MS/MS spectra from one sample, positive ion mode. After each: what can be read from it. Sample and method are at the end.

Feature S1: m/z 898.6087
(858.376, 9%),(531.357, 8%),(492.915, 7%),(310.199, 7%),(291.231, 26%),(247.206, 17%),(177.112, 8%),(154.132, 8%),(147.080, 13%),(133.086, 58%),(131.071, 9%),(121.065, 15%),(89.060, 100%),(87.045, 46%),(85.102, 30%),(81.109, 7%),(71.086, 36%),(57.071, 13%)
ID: [M+NH4]+ of C45H84O16; a weak lead is CCCCCCCCCc1ccc(OCCOCCOCCOCCOCCOCCOCCOCCOCCOCCOCCOCCOCCOCCOCCO)cc1 or something close to it. Likely class: Phenol ethers. Elutes at 404 s.
Fragment ions: 247.206: C17H27O+; 177.112: C8H17O4+; 147.080: C10H11O+; 133.086: C6H13O3+; 131.071: C6H11O3+; 121.065: C8H9O+; 89.060: C4H9O2+; 87.045: C4H7O2+; 85.102: C6H13+; 71.086: C5H11+; 57.071: C4H9+
Ranked candidates for C45H84O16 [M+NH4]+: CCCCCCCCCc1ccc(OCCOCCOCCOCCOCCOCCOCCOCCOCCOCCOCCOCCOCCOCCOCCO)cc1 38%; CCCCCCCCCc1ccccc1OCCOCCOCCOCCOCCOCCOCCOCCOCCOCCOCCOCCOCCOCCOCCO 6%; CCC(C)CCC(CC)c1ccc(OCCOCCOCCOCCOCCOCCOCCOCCOCCOCCOCCOCCOCCOCCOCCO)cc1 4%; CCCCCCC(C)(C)c1ccc(OCCOCCOCCOCCOCCOCCOCCOCCOCCOCCOCCOCCOCCOCCOCCO)cc1 4%; CCCCCC(C)(CC)c1ccc(OCCOCCOCCOCCOCCOCCOCCOCCOCCOCCOCCOCCOCCOCCOCCO)cc1 3%; something else 45%

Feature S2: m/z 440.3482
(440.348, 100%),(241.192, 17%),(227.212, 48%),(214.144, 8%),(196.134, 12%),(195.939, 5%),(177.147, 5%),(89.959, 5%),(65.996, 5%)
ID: Candidate ion formulas, none certain: C24H46N3O4+ 0.67. The first would be C24H45N3O4 as [M+H]+. If C24H46N3O4+: fragment formulas: 241.192 C13H25N2O2+, 227.212 C13H27N2O+, 214.144 C11H20NO3+, 196.134 C11H18NO2+. Elutes at 211 s.

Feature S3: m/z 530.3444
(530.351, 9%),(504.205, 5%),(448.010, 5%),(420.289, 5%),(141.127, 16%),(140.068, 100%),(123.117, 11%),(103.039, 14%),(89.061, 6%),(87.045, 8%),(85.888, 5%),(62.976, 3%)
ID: Ion formula probably C29H49NNaO6+. This ion alone may not settle the call. Elutes at 326 s.
Fragment ions: 530.351: C29H49NNaO6+ (precursor); 141.127: C9H17O+; 140.068: C5H11NNaO2+; 123.117: C9H15+; 103.039: C4H7O3+; 87.045: C4H7O2+

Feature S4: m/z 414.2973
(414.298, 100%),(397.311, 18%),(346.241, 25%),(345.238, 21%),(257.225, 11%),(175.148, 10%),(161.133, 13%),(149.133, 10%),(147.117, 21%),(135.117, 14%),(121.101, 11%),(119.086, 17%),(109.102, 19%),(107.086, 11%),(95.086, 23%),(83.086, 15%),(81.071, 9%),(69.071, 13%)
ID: Likely formula C24H41NO3 ([M+Na]+, ion C24H41NNaO3+). Likely class: Benzene and substituted derivatives. This ion alone may not settle the call. Elutes at 418 s.
Fragment ions: 414.298: C24H41NNaO3+ (precursor); 175.148: C13H19+; 161.133: C12H17+; 149.133: C11H17+; 147.117: C11H15+; 135.117: C10H15+; 121.101: C9H13+; 119.086: C9H11+; 109.102: C8H13+; 107.086: C8H11+; 95.086: C7H11+; 83.086: C6H11+; 81.071: C6H9+; 69.071: C5H9+

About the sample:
Organism: Rattus norvegicus
Acquired on: Q Exactive
Run details: method: C18 reverse phase, positive mode, Q Exactive; latitude and longitude as deposited: 42.06 N, 87.67 W; time: time point 3; strain: Sprague Dawley; sleep: ad libitum; treatment: prebiotic diet (GOS and polydextrose); extract: methanol-water methanol-water (1:1); material: feces
Title: ONR Primary - Stool and Plasma
Repository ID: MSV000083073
